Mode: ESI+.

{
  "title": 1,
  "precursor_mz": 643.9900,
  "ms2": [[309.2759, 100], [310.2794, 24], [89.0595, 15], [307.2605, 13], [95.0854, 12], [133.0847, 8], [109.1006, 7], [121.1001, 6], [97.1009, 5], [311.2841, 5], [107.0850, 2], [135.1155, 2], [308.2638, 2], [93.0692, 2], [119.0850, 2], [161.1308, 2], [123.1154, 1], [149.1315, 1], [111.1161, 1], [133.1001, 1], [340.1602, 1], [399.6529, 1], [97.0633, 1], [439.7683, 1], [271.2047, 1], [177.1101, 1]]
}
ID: By mass alone: 121.1001 C9H13+, 109.1006 C8H13+, 97.1009 C7H13+, 95.0854 C7H11+, 89.0595 C4H9O2+. Elutes at 1134 s.

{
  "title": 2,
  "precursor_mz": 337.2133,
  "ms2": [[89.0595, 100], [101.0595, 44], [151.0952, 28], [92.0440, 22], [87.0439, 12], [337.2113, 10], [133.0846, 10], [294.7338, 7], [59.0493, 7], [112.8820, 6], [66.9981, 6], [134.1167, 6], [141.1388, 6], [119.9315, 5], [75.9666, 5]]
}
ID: Candidate ion formulas, none certain: C23H29O2+ (score 0.76, explains 43%). If C23H29O2+: fragment formulas: 101.0595 C5H9O2+, 87.0439 C4H7O2+, 59.0493 C3H7O+. Elutes at 1135 s.

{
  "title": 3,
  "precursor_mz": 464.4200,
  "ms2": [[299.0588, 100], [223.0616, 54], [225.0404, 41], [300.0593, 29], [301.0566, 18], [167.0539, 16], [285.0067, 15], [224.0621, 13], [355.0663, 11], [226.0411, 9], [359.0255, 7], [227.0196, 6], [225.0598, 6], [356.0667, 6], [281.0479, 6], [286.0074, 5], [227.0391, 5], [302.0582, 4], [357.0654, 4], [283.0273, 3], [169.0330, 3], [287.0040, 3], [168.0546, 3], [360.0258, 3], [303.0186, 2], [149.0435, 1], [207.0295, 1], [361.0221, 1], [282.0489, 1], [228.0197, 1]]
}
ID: Best ion formula, uncertain: C26H59NO3P+. Another ion of the same compound would help confirm this. Much of the strong signal is not assigned to this ion. Elutes at 1137 s.

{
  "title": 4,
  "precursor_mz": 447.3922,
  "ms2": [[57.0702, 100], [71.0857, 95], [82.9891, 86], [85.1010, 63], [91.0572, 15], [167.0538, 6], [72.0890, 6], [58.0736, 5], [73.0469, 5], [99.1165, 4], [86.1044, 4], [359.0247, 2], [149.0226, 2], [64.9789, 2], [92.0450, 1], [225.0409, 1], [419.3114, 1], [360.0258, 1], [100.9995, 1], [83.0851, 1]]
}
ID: Likely formula C26H55O3P ([M+H]+, ion C26H56O3P+). Elutes at 1138 s.
Structure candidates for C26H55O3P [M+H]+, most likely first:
ditridecyl hydrogen phosphite, CCCCCCCCCCCCCOP(O)OCCCCCCCCCCCCC (30%)
bis(11-methyldodecyl) hydrogen phosphite, CC(C)CCCCCCCCCCOP(O)OCCCCCCCCCCC(C)C (7%)
octyl bis(3,5,5-trimethylhexyl) phosphite, CCCCCCCCOP(OCCC(C)CC(C)(C)C)OCCC(C)CC(C)(C)C (4%)
decyl dioctyl phosphite, CCCCCCCCCCOP(OCCCCCCCC)OCCCCCCCC (4%)
CC(C)CCCCCCCOP(OCCCCCC(C)C)OCCCCCC(C)C (in silico) (3%)
none of these (52%)
Annotated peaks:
m/z 57.0702 C4H9+
m/z 71.0857 C5H11+
m/z 82.9891 H4O3P+
m/z 85.1010 C6H13+
m/z 99.1165 C7H15+

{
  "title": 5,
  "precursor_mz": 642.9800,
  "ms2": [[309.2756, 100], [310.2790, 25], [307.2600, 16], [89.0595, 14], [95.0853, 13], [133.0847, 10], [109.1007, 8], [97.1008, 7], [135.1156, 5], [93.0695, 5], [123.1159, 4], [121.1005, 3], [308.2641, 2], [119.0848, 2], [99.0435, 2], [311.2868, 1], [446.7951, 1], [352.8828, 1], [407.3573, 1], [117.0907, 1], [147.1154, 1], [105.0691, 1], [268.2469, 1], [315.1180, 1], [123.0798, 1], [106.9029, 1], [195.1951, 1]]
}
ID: By mass alone: 135.1156 C10H15+, 109.1007 C8H13+, 97.1008 C7H13+, 95.0853 C7H11+, 93.0695 C7H9+, 89.0595 C4H9O2+. Elutes at 1138 s.

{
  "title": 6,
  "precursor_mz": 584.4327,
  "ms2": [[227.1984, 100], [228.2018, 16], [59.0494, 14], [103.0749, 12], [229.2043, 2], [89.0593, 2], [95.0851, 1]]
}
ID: [M+NH4]+ of C29H58O10; a weak lead is CCCCCCCCCCCC(=O)OCCOCCOCCOCCOCCOCCOCCOCCOC or something close to it. Elutes at 1138 s.
Structure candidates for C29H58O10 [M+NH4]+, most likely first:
CCCCCCCCCCCC(=O)OCCOCCOCCOCCOCCOCCOCCOCCOC (43%)
none of these (57%)
Annotated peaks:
m/z 59.0494 C3H7O+
m/z 103.0749 C5H11O2+
m/z 227.1984 C14H27O2+

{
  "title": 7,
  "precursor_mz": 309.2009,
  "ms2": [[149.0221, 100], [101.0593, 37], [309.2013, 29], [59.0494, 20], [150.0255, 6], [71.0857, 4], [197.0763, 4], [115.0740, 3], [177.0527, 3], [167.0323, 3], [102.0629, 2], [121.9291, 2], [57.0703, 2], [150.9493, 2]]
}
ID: Likely formula C16H30O4 ([M+Na]+, ion C16H30NaO4+). Elutes at 1138 s.

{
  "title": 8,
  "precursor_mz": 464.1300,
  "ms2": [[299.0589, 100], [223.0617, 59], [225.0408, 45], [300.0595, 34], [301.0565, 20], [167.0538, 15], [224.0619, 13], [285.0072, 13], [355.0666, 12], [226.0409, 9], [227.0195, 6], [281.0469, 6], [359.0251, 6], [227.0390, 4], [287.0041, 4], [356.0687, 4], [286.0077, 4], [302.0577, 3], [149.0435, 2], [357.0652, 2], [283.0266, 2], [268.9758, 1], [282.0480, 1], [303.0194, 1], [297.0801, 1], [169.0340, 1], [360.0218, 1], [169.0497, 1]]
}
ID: Reads as siloxane background ion. Elutes at 1139 s.

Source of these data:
Species: Theonella swinhoei
Mass spectrometer: Q Exactive
Strain: yellow chemotype
Study: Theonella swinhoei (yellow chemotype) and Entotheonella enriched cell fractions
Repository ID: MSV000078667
